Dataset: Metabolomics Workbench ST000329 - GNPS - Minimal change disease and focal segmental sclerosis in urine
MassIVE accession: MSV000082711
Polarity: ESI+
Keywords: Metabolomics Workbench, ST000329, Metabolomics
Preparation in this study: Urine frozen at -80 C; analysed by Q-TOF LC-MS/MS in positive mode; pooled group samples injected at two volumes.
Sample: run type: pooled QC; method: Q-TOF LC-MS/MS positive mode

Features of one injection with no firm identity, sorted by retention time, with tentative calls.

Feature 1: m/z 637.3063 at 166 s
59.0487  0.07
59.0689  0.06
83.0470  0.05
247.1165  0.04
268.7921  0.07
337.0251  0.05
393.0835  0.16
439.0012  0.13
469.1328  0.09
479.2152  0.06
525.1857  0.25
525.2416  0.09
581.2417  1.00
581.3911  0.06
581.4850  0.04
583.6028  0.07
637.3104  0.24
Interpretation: Ion formula probably C33H51O8P2+. Another ion of the same compound would help confirm this. Estimated probability 0.62.
Peak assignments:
- 59.0487 C3H7O+
- 337.0251 C18H10O5P+
- 393.0835 C15H23O8P2+
- 581.2417 C29H43O8P2+ (loss of C4H8)

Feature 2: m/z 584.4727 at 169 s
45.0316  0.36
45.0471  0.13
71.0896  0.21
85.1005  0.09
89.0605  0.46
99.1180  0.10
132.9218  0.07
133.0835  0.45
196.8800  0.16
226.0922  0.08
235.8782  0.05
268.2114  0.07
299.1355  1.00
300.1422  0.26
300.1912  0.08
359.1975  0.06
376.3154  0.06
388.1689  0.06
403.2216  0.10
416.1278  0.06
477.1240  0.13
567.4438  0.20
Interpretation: Likely formula C30H62O9 ([M+NH4]+, ion C30H66NO9+).

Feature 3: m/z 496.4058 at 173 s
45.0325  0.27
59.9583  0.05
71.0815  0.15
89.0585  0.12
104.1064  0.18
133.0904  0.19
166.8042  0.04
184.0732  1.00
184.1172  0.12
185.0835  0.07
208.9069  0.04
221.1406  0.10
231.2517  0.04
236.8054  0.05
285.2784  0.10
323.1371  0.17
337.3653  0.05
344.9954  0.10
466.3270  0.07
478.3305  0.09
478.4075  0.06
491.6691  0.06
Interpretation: Fragments with one fitting formula: 104.1064 C5H14NO+, 89.0585 C4H9O2+, 45.0325 C2H5O+. Commonly read as 104.1064 (choline), though other structures fit.

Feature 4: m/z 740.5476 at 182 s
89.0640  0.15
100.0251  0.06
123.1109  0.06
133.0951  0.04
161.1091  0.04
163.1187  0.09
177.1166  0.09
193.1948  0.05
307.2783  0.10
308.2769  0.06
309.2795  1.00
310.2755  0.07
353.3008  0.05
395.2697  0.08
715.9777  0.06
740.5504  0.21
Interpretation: Ion formula probably C38H78NO12+. A better scan would help confirm this.

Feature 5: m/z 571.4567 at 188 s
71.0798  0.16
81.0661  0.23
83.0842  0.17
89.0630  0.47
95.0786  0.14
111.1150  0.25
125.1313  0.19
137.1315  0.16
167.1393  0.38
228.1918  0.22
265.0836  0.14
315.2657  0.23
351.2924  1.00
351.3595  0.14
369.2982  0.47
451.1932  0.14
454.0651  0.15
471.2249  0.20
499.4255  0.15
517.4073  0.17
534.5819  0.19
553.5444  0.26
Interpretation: Fragments with one fitting formula: 137.1315 C10H17+, 125.1313 C9H17+.

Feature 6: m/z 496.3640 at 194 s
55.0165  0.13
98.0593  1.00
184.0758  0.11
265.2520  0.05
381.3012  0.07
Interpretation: Formula candidates: C28H50NO6+ 0.51. Assuming C28H50NO6+: main product ions: 265.2520 C18H33O+, 184.0758 C12H10NO+, 98.0593 C5H8NO+.

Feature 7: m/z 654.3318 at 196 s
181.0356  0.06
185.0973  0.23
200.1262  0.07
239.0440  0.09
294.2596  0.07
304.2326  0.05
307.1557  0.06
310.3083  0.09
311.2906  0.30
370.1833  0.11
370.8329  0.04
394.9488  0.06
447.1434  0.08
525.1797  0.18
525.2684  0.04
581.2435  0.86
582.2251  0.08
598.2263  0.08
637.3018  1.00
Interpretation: Ion formula probably C33H54NO8P2+. This spectrum alone may not be enough to confirm it.

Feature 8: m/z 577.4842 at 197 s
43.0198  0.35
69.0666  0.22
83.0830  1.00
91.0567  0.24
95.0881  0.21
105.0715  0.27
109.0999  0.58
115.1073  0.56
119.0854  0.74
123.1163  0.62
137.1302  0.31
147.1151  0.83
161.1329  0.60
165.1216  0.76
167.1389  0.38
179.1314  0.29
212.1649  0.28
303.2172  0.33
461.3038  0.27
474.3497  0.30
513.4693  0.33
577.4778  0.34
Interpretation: Ion formula probably C36H65O5+. This spectrum alone may not be enough to confirm it. Much of the strong signal is not assigned to this ion.

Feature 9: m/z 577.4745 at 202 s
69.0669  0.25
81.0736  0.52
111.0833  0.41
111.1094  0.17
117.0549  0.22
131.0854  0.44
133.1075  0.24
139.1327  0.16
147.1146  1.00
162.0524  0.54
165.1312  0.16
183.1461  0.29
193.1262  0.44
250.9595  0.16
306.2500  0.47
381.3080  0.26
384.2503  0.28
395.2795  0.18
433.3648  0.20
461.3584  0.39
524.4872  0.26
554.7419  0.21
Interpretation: Fragments with one fitting formula: 131.0854 C10H11+, 117.0549 C5H9O3+.

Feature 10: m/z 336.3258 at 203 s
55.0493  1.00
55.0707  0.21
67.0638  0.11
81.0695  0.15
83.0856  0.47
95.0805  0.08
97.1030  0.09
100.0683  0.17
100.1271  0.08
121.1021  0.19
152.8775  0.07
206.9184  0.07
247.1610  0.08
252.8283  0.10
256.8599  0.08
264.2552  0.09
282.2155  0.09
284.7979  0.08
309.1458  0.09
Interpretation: Composition C22H42NO+; not identified further. A better scan would help confirm this. Much of the strong signal is not assigned to this ion.

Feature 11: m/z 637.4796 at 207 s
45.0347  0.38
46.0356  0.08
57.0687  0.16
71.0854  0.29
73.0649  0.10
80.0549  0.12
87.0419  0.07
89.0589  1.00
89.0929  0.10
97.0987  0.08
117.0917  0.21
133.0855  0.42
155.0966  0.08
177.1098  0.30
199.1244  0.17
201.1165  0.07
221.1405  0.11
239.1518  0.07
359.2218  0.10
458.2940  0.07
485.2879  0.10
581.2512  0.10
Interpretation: Fragments with one fitting formula: 133.0855 C6H13O3+, 89.0589 C4H9O2+, 73.0649 C4H9O+, 71.0854 C5H11+. Commonly read as 133.0855 (polyethylene glycol unit), 89.0589 (polyethylene glycol unit), though other structures fit.

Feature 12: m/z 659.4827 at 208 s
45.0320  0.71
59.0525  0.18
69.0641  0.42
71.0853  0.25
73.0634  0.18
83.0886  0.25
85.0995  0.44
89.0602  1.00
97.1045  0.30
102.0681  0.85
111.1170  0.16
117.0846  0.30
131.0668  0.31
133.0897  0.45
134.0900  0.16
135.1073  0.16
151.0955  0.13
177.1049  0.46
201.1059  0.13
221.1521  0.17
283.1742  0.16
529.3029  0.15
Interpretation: Fragments with one fitting formula: 111.1170 C8H15+, 71.0853 C5H11+.

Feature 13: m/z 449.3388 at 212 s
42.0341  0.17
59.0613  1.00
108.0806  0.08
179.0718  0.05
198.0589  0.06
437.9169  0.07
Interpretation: Fragments with one fitting formula: 108.0806 C7H10N+, 42.0341 C2H4N+.

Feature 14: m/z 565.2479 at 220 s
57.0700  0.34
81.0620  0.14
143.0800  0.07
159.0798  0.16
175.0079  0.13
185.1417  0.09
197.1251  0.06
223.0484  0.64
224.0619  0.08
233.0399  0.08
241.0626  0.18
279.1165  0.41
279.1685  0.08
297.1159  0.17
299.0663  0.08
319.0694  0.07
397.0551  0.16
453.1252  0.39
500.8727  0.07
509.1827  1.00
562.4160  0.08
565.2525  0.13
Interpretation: Neutral losses: C4H8 to 509.1827. Fragments with one fitting formula: 143.0800 C6H11N2O2+, 57.0700 C4H9+.

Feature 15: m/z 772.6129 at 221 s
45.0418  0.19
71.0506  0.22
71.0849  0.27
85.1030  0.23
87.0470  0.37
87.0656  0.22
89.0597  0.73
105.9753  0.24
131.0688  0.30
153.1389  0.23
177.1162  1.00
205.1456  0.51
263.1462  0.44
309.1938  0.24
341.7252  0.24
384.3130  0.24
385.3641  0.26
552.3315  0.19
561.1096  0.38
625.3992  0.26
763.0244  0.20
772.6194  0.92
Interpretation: Fragments with one fitting formula: 89.0597 C4H9O2+, 71.0849 C5H11+. Commonly read as 89.0597 (polyethylene glycol unit), though other structures fit.
